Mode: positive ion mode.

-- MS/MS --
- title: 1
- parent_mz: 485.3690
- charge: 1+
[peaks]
m/z 86.097: 511 "C5H12N+"
m/z 89.060: 27
m/z 140.144: 155 "C9H18N+"
m/z 144.881: 21
m/z 155.126: 20
m/z 171.149: 796 "C9H19N2O+"
m/z 185.165: 136 "C10H21N2O+"
m/z 188.165: 816 "C10H22NO2+"
m/z 199.144: 999 "C10H19N2O2+"
m/z 213.160: 105 "C11H21N2O2+"
m/z 253.191: 47 "C14H25N2O2+"
m/z 253.227: 51 "C15H29N2O+"
m/z 287.232: 694 "C15H31N2O3+"
m/z 298.213: 186 "C15H28N3O3+"
-> Ion formula probably C25H49N4O5+. Observed at 239 s.
Candidates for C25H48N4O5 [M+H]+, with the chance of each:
- CCC(C)C(N)C(=O)N(C)C(C)C(=O)N(C)C(CC(C)C)C(=O)N(C)C(CC(C)C)C(=O)OC (12%)
- none of these (88%)

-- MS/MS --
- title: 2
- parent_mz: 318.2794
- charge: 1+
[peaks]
m/z 81.070: 11
m/z 91.054: 303 "C7H7+"
m/z 95.086: 25 "C7H11+"
m/z 109.101: 8
m/z 121.101: 8
m/z 201.164: 12
m/z 226.217: 204 "C14H28NO+ loss of C7H8"
m/z 231.174: 10
m/z 237.185: 53
m/z 265.180: 8
m/z 277.107: 28
m/z 277.179: 35
m/z 300.204: 10
m/z 318.279: 999 "C21H36NO+ (precursor)"
-> C21H36NO+; most likely C21H36NO as [M]+. No structure assigned. Observed at 239 s.
Candidates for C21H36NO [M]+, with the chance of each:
- CC(=O)CCCCCCCCCC[N+](C)(C)Cc1ccccc1 (in silico) (17%)
- none of these (83%)

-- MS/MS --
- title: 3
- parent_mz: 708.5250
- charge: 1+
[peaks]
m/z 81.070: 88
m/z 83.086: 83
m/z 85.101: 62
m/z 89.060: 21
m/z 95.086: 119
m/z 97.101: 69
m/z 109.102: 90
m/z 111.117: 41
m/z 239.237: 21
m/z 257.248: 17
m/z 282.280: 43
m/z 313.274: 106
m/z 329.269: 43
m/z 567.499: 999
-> Formula candidates: C37H74NO11+ (score 0.76, explains 93%). Top candidate: [M+NH4]+ of C37H70O11. Under C37H74NO11+: peaks explained: 567.499 C35H67O5+, 329.269 C19H37O4+, 313.274 C19H37O3+, 282.280 C18H36NO+, 111.117 C8H15+, 109.102 C8H13+, 97.101 C7H13+, 95.086 C7H11+, 85.101 C6H13+, 83.086 C6H11+, 81.070 C6H9+. Observed at 242 s.

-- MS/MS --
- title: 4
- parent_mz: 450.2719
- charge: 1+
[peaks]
m/z 97.065: 59 "C6H9O+"
m/z 97.101: 311 "C7H13+"
m/z 107.086: 63 "C8H11+"
m/z 123.081: 59 "C8H11O+"
m/z 125.096: 488 "C8H13O+"
m/z 143.107: 60 "C8H15O2+"
m/z 171.101: 83 "C9H15O3+"
m/z 189.113: 506 "C9H17O4+"
m/z 227.128: 999 "C12H19O4+"
m/z 241.143: 73 "C13H21O4+"
m/z 245.138: 533 "C12H21O5+"
m/z 316.183: 364
m/z 397.223: 253 "C21H33O7+ loss of 2 H2O + NH3"
m/z 415.234: 747 "C21H35O8+ loss of H2O + NH3"
-> Ion formula probably C21H40NO9+. Observed at 242 s.

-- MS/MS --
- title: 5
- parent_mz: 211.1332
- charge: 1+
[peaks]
m/z 81.034: 59 "C5H5O+"
m/z 81.070: 105 "C6H9+"
m/z 83.086: 68 "C6H11+"
m/z 91.054: 53 "C7H7+"
m/z 95.086: 133 "C7H11+"
m/z 109.065: 61 "C7H9O+"
m/z 109.101: 80 "C8H13+"
m/z 119.086: 52 "C9H11+ loss of C3H8O3"
m/z 149.060: 85 "C9H9O2+ loss of C3H10O"
m/z 151.112: 55 "C10H15O+ loss of C2H4O2"
m/z 175.149: 138
m/z 193.123: 86 "C12H17O2+ loss of H2O"
m/z 193.159: 95
m/z 211.133: 999 "C12H19O3+ (precursor)"
-> Composition C12H19O3+; not identified further. Observed at 242 s.

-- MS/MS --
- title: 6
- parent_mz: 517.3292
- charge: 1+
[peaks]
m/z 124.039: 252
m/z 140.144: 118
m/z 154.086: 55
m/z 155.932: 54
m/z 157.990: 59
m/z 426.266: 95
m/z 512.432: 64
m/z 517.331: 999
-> Precursor loses C3H9NO2 to 426.266. Small ions: 140.144 C9H18N+, 124.039 C6H6NO2+. Formula candidates: C26H49N2O6S+ (score 0.19, explains 77%). Observed at 242 s.

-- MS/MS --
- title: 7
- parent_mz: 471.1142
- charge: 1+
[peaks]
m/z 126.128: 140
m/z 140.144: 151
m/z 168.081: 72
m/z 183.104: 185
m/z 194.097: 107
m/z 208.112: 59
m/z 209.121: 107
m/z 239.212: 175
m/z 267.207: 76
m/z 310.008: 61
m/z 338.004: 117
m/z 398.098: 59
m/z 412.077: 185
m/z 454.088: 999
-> Precursor loses NH3 to 454.088. Small ions: 140.144 C9H18N+, 126.128 C8H16N+. Observed at 243 s.

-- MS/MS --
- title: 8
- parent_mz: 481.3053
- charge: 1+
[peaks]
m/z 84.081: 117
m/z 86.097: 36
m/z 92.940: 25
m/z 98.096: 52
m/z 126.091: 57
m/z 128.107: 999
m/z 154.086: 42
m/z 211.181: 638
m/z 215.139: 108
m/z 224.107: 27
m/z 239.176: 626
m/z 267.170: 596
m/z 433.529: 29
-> Small ions: 128.107 C7H14NO+, 98.096 C6H12N+, 84.081 C5H10N+. Formula candidates: C29H41N2O4+ (score 0.33, explains 94%). Observed at 244 s.

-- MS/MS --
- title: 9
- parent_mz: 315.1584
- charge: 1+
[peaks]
m/z 81.070: 26
m/z 105.034: 15
m/z 149.060: 78 "C9H9O2+"
m/z 157.066: 18
m/z 187.075: 999 "C12H11O2+"
m/z 199.075: 96 "C13H11O2+"
m/z 213.091: 57 "C14H13O2+"
m/z 225.128: 14
m/z 227.144: 39
m/z 269.153: 116 "C18H21O2+ loss of CH2O2"
m/z 269.189: 23
m/z 315.158: 376 "C19H23O4+ (precursor)"
-> C19H23O4+; most likely C19H22O4 as [M+H]+. No structure assigned. Class: Prenol lipids. Observed at 249 s.
Candidates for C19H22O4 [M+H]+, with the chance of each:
- CC(=O)c1ccc2c(c1)C(=O)CC1C(C)(C(=O)O)CCCC21C (32%)
- none of these (68%)

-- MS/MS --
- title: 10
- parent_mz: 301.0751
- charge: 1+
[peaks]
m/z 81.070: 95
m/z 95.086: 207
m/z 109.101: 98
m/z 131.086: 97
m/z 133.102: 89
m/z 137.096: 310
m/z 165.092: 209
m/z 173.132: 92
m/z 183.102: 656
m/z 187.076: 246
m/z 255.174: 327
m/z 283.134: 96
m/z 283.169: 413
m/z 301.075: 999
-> Composition C18H15NaOP+; not identified further. This ion alone may not settle the call. Observed at 250 s.

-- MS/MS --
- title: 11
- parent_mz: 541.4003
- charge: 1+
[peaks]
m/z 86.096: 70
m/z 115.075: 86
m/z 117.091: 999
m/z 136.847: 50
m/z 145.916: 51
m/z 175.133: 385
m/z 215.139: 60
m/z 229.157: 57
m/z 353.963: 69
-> Small ions: 117.091 C6H13O2+, 86.096 C5H12N+. Formula candidates: C33H53N2O4+ (score 0.47, explains 72%). Observed at 251 s.

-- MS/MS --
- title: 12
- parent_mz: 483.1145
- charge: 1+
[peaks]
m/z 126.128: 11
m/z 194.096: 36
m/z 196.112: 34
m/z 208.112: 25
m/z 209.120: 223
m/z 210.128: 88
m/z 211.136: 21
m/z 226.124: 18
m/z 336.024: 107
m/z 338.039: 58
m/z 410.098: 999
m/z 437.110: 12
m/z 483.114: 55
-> Formula candidates: C25H24ClN2O4S+ (score 0.09, explains 100%). Observed at 254 s.

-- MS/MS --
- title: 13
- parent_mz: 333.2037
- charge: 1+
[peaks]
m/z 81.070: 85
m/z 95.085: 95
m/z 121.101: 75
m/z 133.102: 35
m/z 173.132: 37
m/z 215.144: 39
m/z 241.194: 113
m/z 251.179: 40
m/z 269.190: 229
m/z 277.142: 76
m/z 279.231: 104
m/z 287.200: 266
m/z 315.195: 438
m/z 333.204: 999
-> Precursor loses C4H8 to 277.142. Small ions: 173.132 C13H17+, 133.102 C10H13+, 121.101 C9H13+, 95.085 C7H11+, 81.070 C6H9+. Observed at 255 s.

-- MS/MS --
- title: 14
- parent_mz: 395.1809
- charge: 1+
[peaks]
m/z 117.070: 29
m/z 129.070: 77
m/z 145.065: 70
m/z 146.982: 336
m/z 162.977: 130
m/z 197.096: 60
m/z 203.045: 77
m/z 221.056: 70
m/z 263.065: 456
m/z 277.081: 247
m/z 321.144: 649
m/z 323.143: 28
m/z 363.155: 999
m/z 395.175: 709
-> Precursor loses CH4O to 363.155. Small ions: 129.070 C10H9+. Formula candidates: C15H33NaO8P+ (score 0.09, explains 91%). Observed at 257 s.

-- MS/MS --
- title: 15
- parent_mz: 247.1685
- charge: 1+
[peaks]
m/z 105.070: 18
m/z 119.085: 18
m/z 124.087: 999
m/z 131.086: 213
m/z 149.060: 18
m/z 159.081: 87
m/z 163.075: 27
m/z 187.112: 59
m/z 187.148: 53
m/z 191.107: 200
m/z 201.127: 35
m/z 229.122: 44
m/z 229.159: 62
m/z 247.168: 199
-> Possibly a dimer of the ion at 124.087. Precursor loses C4H8 to 191.107. Small ions: 131.086 C10H11+, 124.087 C6H10N3+. Formula candidates: C11H24ClN4+ (score 0.09, explains 70%). Observed at 259 s.

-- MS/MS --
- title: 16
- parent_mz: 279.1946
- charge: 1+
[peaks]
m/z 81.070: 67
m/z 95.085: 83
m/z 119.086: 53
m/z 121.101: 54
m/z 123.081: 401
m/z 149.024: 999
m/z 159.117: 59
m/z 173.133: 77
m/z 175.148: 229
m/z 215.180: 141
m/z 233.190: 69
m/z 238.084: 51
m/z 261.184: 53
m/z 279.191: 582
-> Precursor loses CH2O2 + H2O to 215.180. Formula candidates: C17H27O3+ (score 0.88, explains 91%). Under C17H27O3+: fragments: 261.184 C17H25O2+, 233.190 C16H25O+, 215.180 C16H23+, 175.148 C13H19+, 173.133 C13H17+, 159.117 C12H15+, 123.081 C8H11O+, 121.101 C9H13+, 119.086 C9H11+, 95.085 C7H11+, 81.070 C6H9+. Observed at 261 s.

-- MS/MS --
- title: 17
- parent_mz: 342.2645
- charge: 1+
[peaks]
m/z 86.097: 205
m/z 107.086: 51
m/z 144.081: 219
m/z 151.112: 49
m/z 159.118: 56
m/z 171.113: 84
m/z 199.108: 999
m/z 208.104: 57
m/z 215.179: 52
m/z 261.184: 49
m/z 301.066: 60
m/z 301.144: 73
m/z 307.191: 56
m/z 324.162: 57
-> Small ions: 107.086 C8H11+, 86.097 C5H12N+. Commonly read as 86.097 (leucine or isoleucine immonium), though other structures fit. Observed at 261 s.

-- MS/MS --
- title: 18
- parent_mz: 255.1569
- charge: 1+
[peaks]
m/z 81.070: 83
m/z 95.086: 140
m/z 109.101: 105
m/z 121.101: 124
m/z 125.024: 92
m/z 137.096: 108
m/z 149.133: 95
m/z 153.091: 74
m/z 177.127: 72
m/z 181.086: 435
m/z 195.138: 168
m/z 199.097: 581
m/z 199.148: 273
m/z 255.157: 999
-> No confident match or formula. Observed at 265 s.

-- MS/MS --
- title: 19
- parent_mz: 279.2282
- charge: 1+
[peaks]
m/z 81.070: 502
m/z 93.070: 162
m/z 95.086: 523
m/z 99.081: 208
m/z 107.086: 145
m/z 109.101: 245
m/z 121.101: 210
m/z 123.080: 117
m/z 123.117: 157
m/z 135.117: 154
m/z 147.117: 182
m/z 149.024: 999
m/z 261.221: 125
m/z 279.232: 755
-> Small ions: 99.081 C6H11O+. Observed at 269 s.

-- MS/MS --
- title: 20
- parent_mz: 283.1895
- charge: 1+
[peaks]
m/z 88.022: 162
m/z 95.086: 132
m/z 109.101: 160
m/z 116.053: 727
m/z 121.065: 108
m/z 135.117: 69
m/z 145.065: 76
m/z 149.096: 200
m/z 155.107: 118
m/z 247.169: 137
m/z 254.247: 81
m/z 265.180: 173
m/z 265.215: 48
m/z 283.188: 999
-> Precursor loses H2O to 265.180, 2 H2O to 247.169. Small ions: 149.096 C10H13O+, 135.117 C10H15+, 121.065 C8H9O+, 109.101 C8H13+, 95.086 C7H11+. Observed at 271 s.

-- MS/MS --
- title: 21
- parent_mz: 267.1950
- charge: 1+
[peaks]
m/z 81.070: 209 "C6H9+"
m/z 93.070: 151 "C7H9+"
m/z 95.049: 120 "C6H7O+"
m/z 95.086: 186 "C7H11+"
m/z 98.984: 601
m/z 105.034: 637 "C7H5O+"
m/z 109.065: 288 "C7H9O+"
m/z 109.101: 135 "C8H13+"
m/z 121.102: 142 "C9H13+"
m/z 123.080: 143 "C8H11O+"
m/z 139.039: 527 "C7H7O3+"
m/z 195.101: 360 "C11H15O3+ loss of C5H12"
m/z 249.185: 883 "C16H25O2+ loss of H2O"
m/z 267.195: 999 "C16H27O3+ (precursor)"
-> C16H27O3+; most likely C16H26O3 as [M+H]+. No structure assigned. Observed at 272 s.

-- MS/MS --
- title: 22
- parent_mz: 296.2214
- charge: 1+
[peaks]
m/z 81.070: 200 "C6H9+"
m/z 93.070: 167 "C7H9+"
m/z 95.086: 289 "C7H11+"
m/z 109.102: 184 "C8H13+"
m/z 121.101: 281 "C9H13+"
m/z 123.117: 168 "C9H15+"
m/z 135.117: 252 "C10H15+"
m/z 149.023: 949
m/z 149.132: 204 "C11H17+"
m/z 150.027: 999
m/z 205.195: 380 "C15H25+ loss of C2H5NO3"
m/z 233.190: 696 "C16H25O+ loss of CH5NO2"
m/z 251.201: 716 "C16H27O2+ loss of CH3NO"
m/z 296.222: 326 "C17H30NO3+ (precursor)"
-> Ion formula probably C17H30NO3+. Observed at 272 s.

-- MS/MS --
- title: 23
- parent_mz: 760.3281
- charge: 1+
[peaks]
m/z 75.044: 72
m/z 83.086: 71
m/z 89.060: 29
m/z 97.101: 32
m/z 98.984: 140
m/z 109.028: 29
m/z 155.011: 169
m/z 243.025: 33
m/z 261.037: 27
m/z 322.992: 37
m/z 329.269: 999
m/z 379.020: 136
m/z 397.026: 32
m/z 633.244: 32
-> Small ions: 83.086 C6H11+, 75.044 C3H7O2+. Observed at 275 s.

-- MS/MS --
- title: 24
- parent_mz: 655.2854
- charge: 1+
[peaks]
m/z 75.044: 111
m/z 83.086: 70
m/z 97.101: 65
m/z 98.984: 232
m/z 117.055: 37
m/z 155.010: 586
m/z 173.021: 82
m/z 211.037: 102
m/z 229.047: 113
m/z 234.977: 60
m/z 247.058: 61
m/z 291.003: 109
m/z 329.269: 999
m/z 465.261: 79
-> Small ions: 97.101 C7H13+, 83.086 C6H11+, 75.044 C3H7O2+. Observed at 276 s.

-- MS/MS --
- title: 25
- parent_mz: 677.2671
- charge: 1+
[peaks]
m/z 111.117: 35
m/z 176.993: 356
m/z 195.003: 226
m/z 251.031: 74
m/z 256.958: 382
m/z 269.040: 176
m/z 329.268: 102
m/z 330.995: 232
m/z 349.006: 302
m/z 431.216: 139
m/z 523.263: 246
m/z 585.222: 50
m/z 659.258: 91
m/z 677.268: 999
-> Precursor loses H2O to 659.258. Small ions: 111.117 C8H15+. Observed at 277 s.

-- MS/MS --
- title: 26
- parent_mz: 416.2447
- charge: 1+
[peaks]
m/z 102.055: 33
m/z 123.081: 11
m/z 187.112: 999 "C13H15O+"
m/z 199.112: 41 "C14H15O+"
m/z 227.143: 10
m/z 227.180: 14
m/z 269.189: 114 "C19H25O+"
m/z 315.196: 13
m/z 388.249: 27
m/z 398.233: 339 "C24H32NO4+ loss of H2O"
m/z 416.243: 107 "C24H34NO5+ (precursor)"
-> C24H34NO5+; most likely C24H33NO5 as [M+H]+. No structure assigned. Class: Prenol lipids. Observed at 285 s.
Candidates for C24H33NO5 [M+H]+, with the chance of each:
- CC(C)c1ccc2c(c1)C(=O)CC1C(C)(C(=O)NC(C(=O)O)C(C)O)CCCC21C (in silico) (10%)
- COC(=O)C(CO)NC(=O)C1(C)CCCC2(C)c3ccc(C(C)C)cc3C(=O)CC12 (in silico) (4%)
- none of these (86%)

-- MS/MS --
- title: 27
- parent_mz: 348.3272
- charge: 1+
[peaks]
m/z 77.006: 6
m/z 81.070: 10 "C6H9+"
m/z 83.086: 19 "C6H11+"
m/z 91.054: 259 "C7H7+"
m/z 95.086: 8
m/z 105.070: 10 "C8H9+"
m/z 123.117: 7
m/z 141.127: 9
m/z 220.105: 6
m/z 240.268: 62 "C16H34N+"
m/z 256.264: 171 "C16H34NO+ loss of C7H8"
m/z 285.184: 8
m/z 307.163: 37
m/z 348.327: 999 "C23H42NO+ (precursor)"
-> C23H42NO+; most likely C23H42NO as [M]+. No structure assigned. Class: Benzene and substituted derivatives. Observed at 289 s.
Candidates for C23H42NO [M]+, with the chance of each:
- CCCCCCCCCCCCC(O)C[N+](C)(C)Cc1ccccc1 (in silico) (16%)
- none of these (84%)

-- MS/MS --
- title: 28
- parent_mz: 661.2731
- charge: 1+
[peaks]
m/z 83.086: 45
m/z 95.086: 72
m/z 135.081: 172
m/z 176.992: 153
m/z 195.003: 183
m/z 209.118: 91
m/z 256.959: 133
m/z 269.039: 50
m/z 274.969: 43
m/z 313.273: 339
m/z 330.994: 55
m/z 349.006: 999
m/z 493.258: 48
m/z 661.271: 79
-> Small ions: 135.081 C9H11O+, 95.086 C7H11+. Observed at 291 s.

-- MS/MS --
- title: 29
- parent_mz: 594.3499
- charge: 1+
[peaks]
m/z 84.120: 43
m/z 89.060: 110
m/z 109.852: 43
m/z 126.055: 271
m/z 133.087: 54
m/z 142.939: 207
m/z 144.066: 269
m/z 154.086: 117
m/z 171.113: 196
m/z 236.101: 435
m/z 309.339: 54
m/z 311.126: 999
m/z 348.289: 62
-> Small ions: 154.086 C8H12NO2+, 144.066 C6H10NO3+, 133.087 C6H13O3+, 126.055 C6H8NO2+, 89.060 C4H9O2+. Observed at 294 s.

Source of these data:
Organism or sample type: Amycolatopsis
Instrument: Q-Exactive
Preparation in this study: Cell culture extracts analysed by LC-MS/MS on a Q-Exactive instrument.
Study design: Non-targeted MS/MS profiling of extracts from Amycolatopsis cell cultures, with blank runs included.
This injection: material: cell culture extract; method: Q-Exactive LC-MS/MS
Dataset: Amycolatopsis Extracts
